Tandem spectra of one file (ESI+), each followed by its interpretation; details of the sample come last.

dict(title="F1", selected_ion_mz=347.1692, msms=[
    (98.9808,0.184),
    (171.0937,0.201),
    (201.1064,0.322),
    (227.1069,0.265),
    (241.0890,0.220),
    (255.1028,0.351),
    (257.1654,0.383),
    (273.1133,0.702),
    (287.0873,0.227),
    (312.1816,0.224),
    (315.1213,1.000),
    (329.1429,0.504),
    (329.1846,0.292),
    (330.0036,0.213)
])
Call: The ion is C16H27O8+. Another ion of the same compound would help confirm this. Retention 0.3 min.

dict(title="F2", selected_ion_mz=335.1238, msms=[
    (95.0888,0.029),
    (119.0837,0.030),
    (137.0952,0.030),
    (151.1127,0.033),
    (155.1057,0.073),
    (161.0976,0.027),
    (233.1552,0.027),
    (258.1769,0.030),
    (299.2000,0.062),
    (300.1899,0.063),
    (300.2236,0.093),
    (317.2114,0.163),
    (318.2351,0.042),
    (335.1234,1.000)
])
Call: Low-mass fragments fit 151.1127 C10H15O+. Retention 0.5 min.

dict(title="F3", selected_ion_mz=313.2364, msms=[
    (91.0560,0.365),
    (121.1021,0.116,"C9H13+ (loss of C9H20O4)"),
    (135.1189,0.087),
    (141.1284,0.109,"C9H17O+ (loss of C9H16O3)"),
    (149.0243,0.469),
    (161.1339,0.094),
    (163.1141,0.090),
    (191.1054,0.085),
    (205.0860,0.139),
    (209.1185,0.090),
    (277.2159,0.352,"C18H29O2+ (loss of 2 H2O)"),
    (295.1938,0.244),
    (295.2271,1.000,"C18H31O3+ (loss of H2O)"),
    (313.2395,0.844,"C18H33O4+ precursor")
])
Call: Likely formula C18H32O4 ([M+H]+, ion C18H33O4+). Confidence 0.80. Retention 0.5 min.

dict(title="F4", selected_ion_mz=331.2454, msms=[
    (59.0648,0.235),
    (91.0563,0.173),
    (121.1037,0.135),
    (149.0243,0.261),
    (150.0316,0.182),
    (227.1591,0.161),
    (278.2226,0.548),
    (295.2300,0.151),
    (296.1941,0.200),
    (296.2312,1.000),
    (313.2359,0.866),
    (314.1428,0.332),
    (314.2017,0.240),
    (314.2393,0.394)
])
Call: Losses from the precursor: H2O to 313.2359. Retention 0.5 min.

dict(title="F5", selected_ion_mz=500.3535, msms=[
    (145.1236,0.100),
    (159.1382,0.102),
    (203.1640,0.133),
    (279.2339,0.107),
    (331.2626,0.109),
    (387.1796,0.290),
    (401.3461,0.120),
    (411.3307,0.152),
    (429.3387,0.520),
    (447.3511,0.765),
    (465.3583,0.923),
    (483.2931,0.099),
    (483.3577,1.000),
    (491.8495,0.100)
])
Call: Low-mass fragments fit 159.1382 C9H19O2+. Retention 0.5 min.

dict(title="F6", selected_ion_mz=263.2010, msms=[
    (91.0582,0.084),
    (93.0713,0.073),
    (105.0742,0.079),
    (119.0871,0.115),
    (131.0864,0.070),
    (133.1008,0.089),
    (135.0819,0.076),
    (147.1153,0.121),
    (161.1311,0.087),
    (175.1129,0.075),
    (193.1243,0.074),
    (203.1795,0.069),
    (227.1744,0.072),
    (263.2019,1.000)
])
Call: Tentative composition C17H27O2+. Retention 0.5 min.

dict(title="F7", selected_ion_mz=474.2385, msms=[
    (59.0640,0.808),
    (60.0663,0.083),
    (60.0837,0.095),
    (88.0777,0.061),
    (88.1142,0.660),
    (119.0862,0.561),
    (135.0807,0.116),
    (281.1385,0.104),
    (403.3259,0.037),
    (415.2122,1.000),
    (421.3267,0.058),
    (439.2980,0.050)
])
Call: Low-mass fragments fit 135.0807 C9H11O+, 119.0862 C9H11+. Retention 0.5 min.

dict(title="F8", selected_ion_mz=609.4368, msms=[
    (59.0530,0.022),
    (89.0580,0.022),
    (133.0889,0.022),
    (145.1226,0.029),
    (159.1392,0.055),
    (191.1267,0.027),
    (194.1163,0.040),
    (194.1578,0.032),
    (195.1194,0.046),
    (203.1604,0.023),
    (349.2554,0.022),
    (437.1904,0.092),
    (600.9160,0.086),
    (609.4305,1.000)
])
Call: Low-mass fragments fit 145.1226 C8H17O2+. Retention 0.6 min.

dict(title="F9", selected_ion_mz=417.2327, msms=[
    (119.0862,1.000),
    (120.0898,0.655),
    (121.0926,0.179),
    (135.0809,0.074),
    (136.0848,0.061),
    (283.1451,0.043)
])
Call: Low-mass fragments fit 135.0809 C9H11O+, 119.0862 C9H11+. Retention 0.6 min.

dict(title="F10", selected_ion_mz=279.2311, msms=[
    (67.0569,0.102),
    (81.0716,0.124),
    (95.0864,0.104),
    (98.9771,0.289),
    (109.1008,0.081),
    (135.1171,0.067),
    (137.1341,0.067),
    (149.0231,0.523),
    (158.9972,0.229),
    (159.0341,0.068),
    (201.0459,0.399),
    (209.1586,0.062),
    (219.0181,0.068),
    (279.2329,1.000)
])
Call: Low-mass fragments fit 135.1171 C10H15+, 109.1008 C8H13+, 95.0864 C7H11+. Retention 0.7 min.

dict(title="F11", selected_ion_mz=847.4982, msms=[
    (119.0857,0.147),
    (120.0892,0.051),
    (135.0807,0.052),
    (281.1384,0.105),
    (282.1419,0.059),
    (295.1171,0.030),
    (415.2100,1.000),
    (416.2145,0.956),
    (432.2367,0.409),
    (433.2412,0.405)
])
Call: Low-mass fragments fit 135.0807 C9H11O+, 119.0857 C9H11+. Retention 0.7 min.

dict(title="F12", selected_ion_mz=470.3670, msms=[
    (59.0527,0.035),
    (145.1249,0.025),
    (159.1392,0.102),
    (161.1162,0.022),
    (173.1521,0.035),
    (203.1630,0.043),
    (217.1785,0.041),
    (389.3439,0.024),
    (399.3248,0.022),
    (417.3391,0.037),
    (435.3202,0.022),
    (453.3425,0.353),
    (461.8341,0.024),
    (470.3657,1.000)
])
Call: Losses from the precursor: NH3 to 453.3425. Retention 0.7 min.

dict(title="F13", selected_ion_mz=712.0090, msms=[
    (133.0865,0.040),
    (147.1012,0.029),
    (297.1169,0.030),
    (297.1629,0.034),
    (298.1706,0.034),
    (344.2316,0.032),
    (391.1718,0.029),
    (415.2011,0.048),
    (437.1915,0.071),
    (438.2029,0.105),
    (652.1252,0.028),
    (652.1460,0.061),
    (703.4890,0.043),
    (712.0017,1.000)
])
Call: Low-mass fragments fit 133.0865 C6H13O3+. Retention 0.8 min.

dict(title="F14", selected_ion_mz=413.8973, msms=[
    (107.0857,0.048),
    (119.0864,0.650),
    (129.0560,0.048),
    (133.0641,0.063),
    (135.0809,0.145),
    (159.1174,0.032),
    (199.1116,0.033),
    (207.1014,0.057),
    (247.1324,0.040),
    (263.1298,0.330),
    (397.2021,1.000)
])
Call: Low-mass fragments fit 135.0809 C9H11O+, 119.0864 C9H11+. Retention 0.8 min.

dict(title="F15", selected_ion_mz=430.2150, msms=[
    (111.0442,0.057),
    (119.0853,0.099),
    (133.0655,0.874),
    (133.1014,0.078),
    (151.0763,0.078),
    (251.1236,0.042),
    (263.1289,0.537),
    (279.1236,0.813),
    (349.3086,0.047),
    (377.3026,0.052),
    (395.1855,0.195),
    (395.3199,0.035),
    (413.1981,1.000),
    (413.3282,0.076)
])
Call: Low-mass fragments fit 151.0763 C9H11O2+, 133.1014 C10H13+, 119.0853 C9H11+, 111.0442 C6H7O2+. Retention 0.8 min.

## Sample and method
Organism: Homo sapiens
Method: positive mode
Material: postmortem serum
Clinical group: Sudden Infant Death Syndrome
Dataset: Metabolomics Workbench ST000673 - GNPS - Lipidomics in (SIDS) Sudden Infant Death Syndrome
